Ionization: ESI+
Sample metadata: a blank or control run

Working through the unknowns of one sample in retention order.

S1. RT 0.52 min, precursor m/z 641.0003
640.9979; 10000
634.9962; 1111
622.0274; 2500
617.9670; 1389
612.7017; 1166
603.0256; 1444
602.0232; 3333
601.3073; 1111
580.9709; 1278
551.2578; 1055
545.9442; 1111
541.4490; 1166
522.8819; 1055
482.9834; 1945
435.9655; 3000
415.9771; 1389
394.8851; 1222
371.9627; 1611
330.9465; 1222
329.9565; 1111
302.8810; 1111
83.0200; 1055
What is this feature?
Reads as inorganic or metal-containing ion.

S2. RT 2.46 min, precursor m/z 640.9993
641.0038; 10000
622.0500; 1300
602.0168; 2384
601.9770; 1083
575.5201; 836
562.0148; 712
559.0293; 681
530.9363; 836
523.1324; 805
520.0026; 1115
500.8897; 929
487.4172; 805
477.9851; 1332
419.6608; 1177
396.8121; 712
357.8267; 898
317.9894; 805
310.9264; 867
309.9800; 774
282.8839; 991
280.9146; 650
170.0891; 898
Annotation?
Reads as inorganic or metal-containing ion.

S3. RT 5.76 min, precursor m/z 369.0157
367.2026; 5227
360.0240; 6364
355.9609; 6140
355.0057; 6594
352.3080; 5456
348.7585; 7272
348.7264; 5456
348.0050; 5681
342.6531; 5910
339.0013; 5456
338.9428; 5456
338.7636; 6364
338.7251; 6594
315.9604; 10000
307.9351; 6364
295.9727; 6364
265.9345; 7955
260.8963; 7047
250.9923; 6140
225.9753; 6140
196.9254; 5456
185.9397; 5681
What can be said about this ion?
Reads as inorganic or metal-containing ion.

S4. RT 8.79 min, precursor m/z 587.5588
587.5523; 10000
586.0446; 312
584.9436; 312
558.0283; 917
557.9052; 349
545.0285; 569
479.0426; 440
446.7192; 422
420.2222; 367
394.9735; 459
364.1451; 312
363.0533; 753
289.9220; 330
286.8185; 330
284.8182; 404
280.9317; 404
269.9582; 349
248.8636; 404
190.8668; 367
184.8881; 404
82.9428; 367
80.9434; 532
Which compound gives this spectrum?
Reads as inorganic or metal-containing ion.
